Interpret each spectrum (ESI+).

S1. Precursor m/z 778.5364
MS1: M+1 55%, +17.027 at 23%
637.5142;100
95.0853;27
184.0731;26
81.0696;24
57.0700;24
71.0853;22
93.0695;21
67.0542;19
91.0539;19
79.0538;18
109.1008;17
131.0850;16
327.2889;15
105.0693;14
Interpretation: Ion formula C44H77NO8P+; adduct and structure open. Likely class: Glycerophospholipids. Confidence 0.99. Observed at 19.7 min. Energy setting: 30.
Fragment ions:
- 57.0700 = C4H9+
- 67.0542 = C5H7+
- 71.0853 = C5H11+
- 79.0538 = C6H7+
- 81.0696 = C6H9+
- 91.0539 = C7H7+
- 93.0695 = C7H9+
- 95.0853 = C7H11+
- 105.0693 = C8H9+
- 109.1008 = C8H13+
- 131.0850 = C10H11+
- 184.0731 = C5H15NO4P+
- 327.2889 = C20H39O3+

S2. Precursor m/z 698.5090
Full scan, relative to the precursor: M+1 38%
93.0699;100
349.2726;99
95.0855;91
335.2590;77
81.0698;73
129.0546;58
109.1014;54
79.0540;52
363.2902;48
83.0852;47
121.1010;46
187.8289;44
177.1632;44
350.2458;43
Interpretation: Ion formula C39H73NO7P+; adduct and structure open. Likely class: Glycerophospholipids. This scan alone may not settle the call. Confidence 0.96. Observed at 19.7 min. Energy setting: 30.
Fragment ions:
- 79.0540 = C6H7+
- 81.0698 = C6H9+
- 83.0852 = C6H11+
- 93.0699 = C7H9+
- 95.0855 = C7H11+
- 109.1014 = C8H13+
- 121.1010 = C9H13+
- 129.0546 = C6H9O3+
- 177.1632 = C13H21+
- 335.2590 = C24H33N+•
- 349.2726 = C22H37O3+
- 363.2902 = C26H37N+•

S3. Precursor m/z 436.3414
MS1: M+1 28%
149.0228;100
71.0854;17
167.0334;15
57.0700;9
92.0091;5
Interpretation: Likely formula C26H42O4 ([M+NH4]+, ion C26H46NO4+). Likely class: Benzene and substituted derivatives. Confidence 0.93. Observed at 19.7 min. Energy setting: 30.
Candidates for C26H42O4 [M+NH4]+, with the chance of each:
- Dinonyl phthalate, CCCCCCCCCOC(=O)c1ccccc1C(=O)OCCCCCCCCC, p=0.11
- Octyl decyl phthalate, CCCCCCCCCCOC(=O)c1ccccc1C(=O)OCCCCCCCC, p=0.05
- 1-O-heptyl 2-O-undecyl benzene-1,2-dicarboxylate, CCCCCCCCCCCOC(=O)c1ccccc1C(=O)OCCCCCCC, p=0.04
- bis(2-ethylheptyl) benzene-1,2-dicarboxylate, CCCCCC(CC)COC(=O)c1ccccc1C(=O)OCC(CC)CCCCC, p=0.03
- other, p=0.77
Fragment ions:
- 57.0700 = C4H9+
- 71.0854 = C5H11+
- 149.0228 = C8H5O3+
- 167.0334 = C8H7O4+

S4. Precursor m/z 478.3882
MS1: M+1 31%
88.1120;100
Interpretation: Tentative composition C29H52NO4+. Confidence 0.81. Observed at 19.7 min. Energy setting: 30.
Fragment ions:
- 88.1120 = C5H14N+

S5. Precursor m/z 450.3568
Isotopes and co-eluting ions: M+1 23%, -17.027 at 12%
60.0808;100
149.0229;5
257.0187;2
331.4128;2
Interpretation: Ion formula C27H48NO4+; adduct and structure open. This scan alone may not settle the call. Confidence 0.95. Observed at 19.7 min. Energy setting: 30.
Fragment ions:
- 60.0808 = C3H10N+
- 149.0229 = C8H5O3+

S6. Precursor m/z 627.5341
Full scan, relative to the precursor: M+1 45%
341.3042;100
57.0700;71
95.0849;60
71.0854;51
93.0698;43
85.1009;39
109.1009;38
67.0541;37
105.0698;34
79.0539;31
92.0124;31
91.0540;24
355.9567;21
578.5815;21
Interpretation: Tentative composition C41H71O4+. Likely class: Glycerolipids. Confidence 0.78. Observed at 19.8 min. Energy setting: 30.
Fragment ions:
- 57.0700 = C4H9+
- 67.0541 = C5H7+
- 71.0854 = C5H11+
- 79.0539 = C6H7+
- 85.1009 = C6H13+
- 91.0540 = C7H7+
- 93.0698 = C7H9+
- 95.0849 = C7H11+
- 105.0698 = C8H9+
- 109.1009 = C8H13+
- 341.3042 = C21H41O3+

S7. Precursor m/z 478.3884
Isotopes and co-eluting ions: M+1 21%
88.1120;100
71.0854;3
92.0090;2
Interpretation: Tentative composition C29H52NO4+. Likely class: Steroids and steroid derivatives. Confidence 0.83. Observed at 19.8 min. Energy setting: 30.
Fragment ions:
- 88.1120 = C5H14N+

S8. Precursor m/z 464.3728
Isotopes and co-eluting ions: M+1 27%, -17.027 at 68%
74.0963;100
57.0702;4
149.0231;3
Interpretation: Tentative composition C28H50NO4+. Confidence 0.78. Observed at 19.9 min. Energy setting: 30.
Fragment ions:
- 74.0963 = C4H12N+

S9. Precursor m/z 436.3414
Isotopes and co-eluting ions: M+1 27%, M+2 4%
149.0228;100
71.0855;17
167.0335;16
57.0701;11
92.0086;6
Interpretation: Likely formula C26H42O4 ([M+NH4]+, ion C26H46NO4+). Likely class: Benzene and substituted derivatives. Confidence 0.93. Observed at 19.9 min. Energy setting: 30.
Candidates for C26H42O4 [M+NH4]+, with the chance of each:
- Dinonyl phthalate, CCCCCCCCCOC(=O)c1ccccc1C(=O)OCCCCCCCCC, p=0.11
- Octyl decyl phthalate, CCCCCCCCCCOC(=O)c1ccccc1C(=O)OCCCCCCCC, p=0.05
- 1-O-heptyl 2-O-undecyl benzene-1,2-dicarboxylate, CCCCCCCCCCCOC(=O)c1ccccc1C(=O)OCCCCCCC, p=0.04
- bis(2-ethylheptyl) benzene-1,2-dicarboxylate, CCCCCC(CC)COC(=O)c1ccccc1C(=O)OCC(CC)CCCCC, p=0.03
- other, p=0.77
Fragment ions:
- 57.0701 = C4H9+
- 71.0855 = C5H11+
- 149.0228 = C8H5O3+
- 167.0335 = C8H7O4+

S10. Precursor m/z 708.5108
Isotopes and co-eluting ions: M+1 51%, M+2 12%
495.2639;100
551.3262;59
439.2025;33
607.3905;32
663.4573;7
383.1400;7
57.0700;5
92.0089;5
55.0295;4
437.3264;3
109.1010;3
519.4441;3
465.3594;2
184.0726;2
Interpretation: Small ions: 57.0700 C4H9+. Tentative formulas, best first: C44H71NO4P+ (score 0.24, explains 78%). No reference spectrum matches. Observed at 19.9 min. Energy setting: 30.

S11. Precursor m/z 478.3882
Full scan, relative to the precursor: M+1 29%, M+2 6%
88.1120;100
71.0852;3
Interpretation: Tentative composition C29H52NO4+. Likely class: Steroids and steroid derivatives. Confidence 0.78. Observed at 19.9 min. Energy setting: 30.
Fragment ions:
- 88.1120 = C5H14N+

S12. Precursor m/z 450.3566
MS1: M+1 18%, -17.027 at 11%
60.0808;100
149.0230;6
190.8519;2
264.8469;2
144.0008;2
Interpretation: Tentative composition C27H48NO4+. Confidence 0.51. Observed at 19.9 min. Energy setting: 30.
Fragment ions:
- 60.0808 = C3H10N+
- 149.0230 = C8H5O3+

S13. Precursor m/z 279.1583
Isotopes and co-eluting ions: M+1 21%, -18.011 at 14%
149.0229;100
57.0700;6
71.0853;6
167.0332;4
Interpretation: [M+H]+ of C16H22O4; best candidate, uncertain: MEHP, CCCCC(CC)COC(=O)c1ccccc1C(=O)O. Likely class: Benzene and substituted derivatives. Confidence 0.66. Observed at 20.0 min. Energy setting: 30.
Candidates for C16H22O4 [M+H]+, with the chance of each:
- MEHP, CCCCC(CC)COC(=O)c1ccccc1C(=O)O, p=0.66
- Octyl hydrogen phthalate, CCCCCCCCOC(=O)c1ccccc1C(=O)O, p=0.04
- other, p=0.30
Fragment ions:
- 57.0700 = C4H9+
- 71.0853 = C5H11+
- 149.0229 = C8H5O3+

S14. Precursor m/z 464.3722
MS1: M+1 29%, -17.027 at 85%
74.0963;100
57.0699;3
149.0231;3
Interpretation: Tentative composition C28H50NO4+. Confidence 0.78. Observed at 20.0 min. Energy setting: 30.
Fragment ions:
- 74.0963 = C4H12N+

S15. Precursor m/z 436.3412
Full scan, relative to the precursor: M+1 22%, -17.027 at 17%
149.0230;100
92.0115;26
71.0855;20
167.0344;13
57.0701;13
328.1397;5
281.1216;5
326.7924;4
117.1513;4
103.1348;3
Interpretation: Tentative composition C26H46NO4+. Another ion of the same compound would help confirm this. Confidence 0.89. Observed at 20.0 min. Energy setting: 30.
Fragment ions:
- 57.0701 = C4H9+
- 71.0855 = C5H11+
- 149.0230 = C8H5O3+
- 167.0344 = C8H7O4+

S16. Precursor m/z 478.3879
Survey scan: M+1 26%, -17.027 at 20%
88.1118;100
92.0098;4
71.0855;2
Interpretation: Tentative composition C29H52NO4+. Likely class: Steroids and steroid derivatives. Confidence 0.82. Observed at 20.1 min. Energy setting: 30.
Fragment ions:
- 88.1118 = C5H14N+

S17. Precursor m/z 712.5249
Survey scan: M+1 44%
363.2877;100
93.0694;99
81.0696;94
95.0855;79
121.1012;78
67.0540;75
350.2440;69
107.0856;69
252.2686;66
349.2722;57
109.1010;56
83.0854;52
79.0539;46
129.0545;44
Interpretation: Tentative composition C40H75NO7P+. Likely class: Glycerophospholipids. Confidence 0.83. Observed at 20.1 min. Energy setting: 30.
Fragment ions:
- 67.0540 = C5H7+
- 79.0539 = C6H7+
- 81.0696 = C6H9+
- 83.0854 = C6H11+
- 93.0694 = C7H9+
- 95.0855 = C7H11+
- 107.0856 = C8H11+
- 109.1010 = C8H13+
- 121.1012 = C9H13+
- 129.0545 = C6H9O3+
- 252.2686 = C17H34N+
- 349.2722 = C22H37O3+
- 350.2440 = C17H37NO4P+
- 363.2877 = C23H39O3+

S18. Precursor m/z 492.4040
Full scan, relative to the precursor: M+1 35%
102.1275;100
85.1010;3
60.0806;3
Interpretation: Tentative composition C30H54NO4+. Confidence 0.81. Observed at 20.1 min. Energy setting: 30.

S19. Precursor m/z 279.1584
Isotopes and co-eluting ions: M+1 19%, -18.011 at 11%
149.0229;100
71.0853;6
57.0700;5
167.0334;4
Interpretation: [M+H]+ of C16H22O4; best candidate, uncertain: MEHP, CCCCC(CC)COC(=O)c1ccccc1C(=O)O. Likely class: Benzene and substituted derivatives. Confidence 0.66. Observed at 20.1 min. Energy setting: 30.
Candidates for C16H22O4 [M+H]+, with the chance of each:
- MEHP, CCCCC(CC)COC(=O)c1ccccc1C(=O)O, p=0.66
- Octyl hydrogen phthalate, CCCCCCCCOC(=O)c1ccccc1C(=O)O, p=0.04
- other, p=0.30
Fragment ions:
- 57.0700 = C4H9+
- 71.0853 = C5H11+
- 149.0229 = C8H5O3+

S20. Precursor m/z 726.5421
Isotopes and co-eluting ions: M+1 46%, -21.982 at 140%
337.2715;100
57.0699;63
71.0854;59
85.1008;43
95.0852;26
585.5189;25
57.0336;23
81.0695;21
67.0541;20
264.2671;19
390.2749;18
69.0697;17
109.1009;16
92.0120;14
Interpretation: Ion formula C41H77NO7P+; adduct and structure open. Likely class: Glycerophospholipids. Confidence 0.96. Observed at 20.1 min. Energy setting: 30.
Fragment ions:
- 57.0336 = C3H5O+
- 57.0699 = C4H9+
- 67.0541 = C5H7+
- 69.0697 = C5H9+
- 71.0854 = C5H11+
- 81.0695 = C6H9+
- 85.1008 = C6H13+
- 95.0852 = C7H11+
- 109.1009 = C8H13+
- 264.2671 = C18H34N+
- 390.2749 = C20H41NO4P+

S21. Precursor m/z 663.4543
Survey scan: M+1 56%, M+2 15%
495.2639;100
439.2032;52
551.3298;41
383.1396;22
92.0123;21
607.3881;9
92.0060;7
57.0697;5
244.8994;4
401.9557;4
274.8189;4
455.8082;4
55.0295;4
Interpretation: Likely Tris(2,4-di-tert-butylphenyl)phosphate, CC(C)(C)c1ccc(OP(=O)(Oc2ccc(C(C)(C)C)cc2C(C)(C)C)Oc2ccc(C(C)(C)C)cc2C(C)(C)C)c(C(C)(C)C)c1 (C42H63O4P, [M+H]+). Likely class: Organic phosphoric acids and derivatives. Confidence 0.76. Observed at 20.1 min. Energy setting: 30.
Candidates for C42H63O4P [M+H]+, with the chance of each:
- Tris(2,4-di-tert-butylphenyl)phosphate, CC(C)(C)c1ccc(OP(=O)(Oc2ccc(C(C)(C)C)cc2C(C)(C)C)Oc2ccc(C(C)(C)C)cc2C(C)(C)C)c(C(C)(C)C)c1, p=0.76
- tris(3,5-ditert-butylphenyl) phosphate, CC(C)(C)c1cc(OP(=O)(Oc2cc(C(C)(C)C)cc(C(C)(C)C)c2)Oc2cc(C(C)(C)C)cc(C(C)(C)C)c2)cc(C(C)(C)C)c1, p=0.04
- other, p=0.20
Fragment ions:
- 57.0697 = C4H9+ from *C(C)(C)C
- 383.1396 = C22H24O4P+
- 439.2032 = C26H32O4P+
- 495.2639 = C30H40O4P+
- 607.3881 = C38H56O4P+

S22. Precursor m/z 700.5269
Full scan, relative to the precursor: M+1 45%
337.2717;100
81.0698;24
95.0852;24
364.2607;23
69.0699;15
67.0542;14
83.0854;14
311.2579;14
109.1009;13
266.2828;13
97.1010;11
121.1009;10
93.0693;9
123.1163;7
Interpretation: Ion formula C39H75NO7P+; adduct and structure open. Likely class: Glycerophospholipids. Confidence 1.00. Observed at 20.1 min. Energy setting: 30.
Fragment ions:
- 67.0542 = C5H7+
- 69.0699 = C5H9+
- 81.0698 = C6H9+
- 83.0854 = C6H11+
- 93.0693 = C7H9+
- 95.0852 = C7H11+
- 97.1010 = C7H13+
- 109.1009 = C8H13+
- 121.1009 = C9H13+
- 123.1163 = C9H15+
- 266.2828 = C18H36N+
- 311.2579 = C19H35O3+
- 364.2607 = C18H39NO4P+

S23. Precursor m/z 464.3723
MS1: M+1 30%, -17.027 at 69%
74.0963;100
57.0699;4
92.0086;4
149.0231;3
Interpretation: Tentative composition C28H50NO4+. Confidence 0.78. Observed at 20.1 min. Energy setting: 30.
Fragment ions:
- 74.0963 = C4H12N+

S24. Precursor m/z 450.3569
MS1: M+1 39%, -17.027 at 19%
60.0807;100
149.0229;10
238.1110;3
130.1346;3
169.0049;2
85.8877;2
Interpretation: Tentative composition C27H48NO4+. Confidence 0.51. Observed at 20.1 min. Energy setting: 30.
Fragment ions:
- 60.0807 = C3H10N+
- 149.0229 = C8H5O3+

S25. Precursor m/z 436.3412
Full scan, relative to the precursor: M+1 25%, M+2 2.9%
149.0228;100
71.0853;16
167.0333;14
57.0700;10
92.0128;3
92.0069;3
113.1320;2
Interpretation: Likely formula C26H42O4 ([M+NH4]+, ion C26H46NO4+). Likely class: Benzene and substituted derivatives. Confidence 0.93. Observed at 20.2 min. Energy setting: 30.
Candidates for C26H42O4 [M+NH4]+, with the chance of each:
- Dinonyl phthalate, CCCCCCCCCOC(=O)c1ccccc1C(=O)OCCCCCCCCC, p=0.11
- Octyl decyl phthalate, CCCCCCCCCCOC(=O)c1ccccc1C(=O)OCCCCCCCC, p=0.05
- 1-O-heptyl 2-O-undecyl benzene-1,2-dicarboxylate, CCCCCCCCCCCOC(=O)c1ccccc1C(=O)OCCCCCCC, p=0.04
- bis(2-ethylheptyl) benzene-1,2-dicarboxylate, CCCCCC(CC)COC(=O)c1ccccc1C(=O)OCC(CC)CCCCC, p=0.03
- other, p=0.77
Fragment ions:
- 57.0700 = C4H9+
- 71.0853 = C5H11+
- 149.0228 = C8H5O3+
- 167.0333 = C8H7O4+

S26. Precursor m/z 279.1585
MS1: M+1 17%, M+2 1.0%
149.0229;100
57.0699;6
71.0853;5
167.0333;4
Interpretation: [M+H]+ of C16H22O4; best candidate, uncertain: MEHP, CCCCC(CC)COC(=O)c1ccccc1C(=O)O. Likely class: Benzene and substituted derivatives. Confidence 0.67. Observed at 20.2 min. Energy setting: 30.
Candidates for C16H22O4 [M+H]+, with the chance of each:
- MEHP, CCCCC(CC)COC(=O)c1ccccc1C(=O)O, p=0.67
- Octyl hydrogen phthalate, CCCCCCCCOC(=O)c1ccccc1C(=O)O, p=0.04
- other, p=0.29
Fragment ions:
- 57.0699 = C4H9+
- 71.0853 = C5H11+
- 149.0229 = C8H5O3+

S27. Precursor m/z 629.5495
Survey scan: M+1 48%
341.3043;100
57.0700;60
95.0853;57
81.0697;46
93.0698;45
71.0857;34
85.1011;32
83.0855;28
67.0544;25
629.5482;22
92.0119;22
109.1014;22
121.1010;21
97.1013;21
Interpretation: Tentative composition C41H73O4+. Confidence 0.74. Observed at 20.2 min. Energy setting: 30.
Fragment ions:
- 57.0700 = C4H9+
- 67.0544 = C5H7+
- 71.0857 = C5H11+
- 81.0697 = C6H9+
- 83.0855 = C6H11+
- 85.1011 = C6H13+
- 93.0698 = C7H9+
- 95.0853 = C7H11+
- 97.1013 = C7H13+
- 109.1014 = C8H13+
- 121.1010 = C9H13+
- 341.3043 = C21H41O3+
- 629.5482 = C41H73O4+ precursor

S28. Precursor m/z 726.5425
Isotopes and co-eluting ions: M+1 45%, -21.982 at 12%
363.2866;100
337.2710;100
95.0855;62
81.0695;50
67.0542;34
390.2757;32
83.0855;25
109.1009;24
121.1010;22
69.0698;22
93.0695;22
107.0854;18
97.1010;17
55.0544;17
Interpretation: Ion formula C41H77NO7P+; adduct and structure open. Likely class: Glycerophospholipids. Confidence 1.00. Observed at 20.2 min. Energy setting: 30.
Fragment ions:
- 55.0544 = C4H7+
- 67.0542 = C5H7+
- 69.0698 = C5H9+
- 81.0695 = C6H9+
- 83.0855 = C6H11+
- 93.0695 = C7H9+
- 95.0855 = C7H11+
- 97.1010 = C7H13+
- 107.0854 = C8H11+
- 109.1009 = C8H13+
- 121.1010 = C9H13+
- 390.2757 = C20H41NO4P+

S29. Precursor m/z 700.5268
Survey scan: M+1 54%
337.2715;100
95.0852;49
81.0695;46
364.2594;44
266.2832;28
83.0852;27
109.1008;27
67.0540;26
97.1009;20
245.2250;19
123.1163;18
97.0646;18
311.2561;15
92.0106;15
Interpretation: Ion formula C39H75NO7P+; adduct and structure open. Likely class: Glycerophospholipids. Confidence 1.00. Observed at 20.2 min. Energy setting: 30.
Fragment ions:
- 67.0540 = C5H7+
- 81.0695 = C6H9+
- 83.0852 = C6H11+
- 95.0852 = C7H11+
- 97.0646 = C6H9O+
- 97.1009 = C7H13+
- 109.1008 = C8H13+
- 123.1163 = C9H15+
- 245.2250 = C18H29+
- 266.2832 = C18H36N+
- 364.2594 = C18H39NO4P+

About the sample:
Source: Mus musculus
Acquired on: Thermo Q Exactive Orbitrap
Material: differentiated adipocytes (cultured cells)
Dose: 100 uM
Time: 96 h
Strain: 3T3-L1
Genotype: wild type
Treatment: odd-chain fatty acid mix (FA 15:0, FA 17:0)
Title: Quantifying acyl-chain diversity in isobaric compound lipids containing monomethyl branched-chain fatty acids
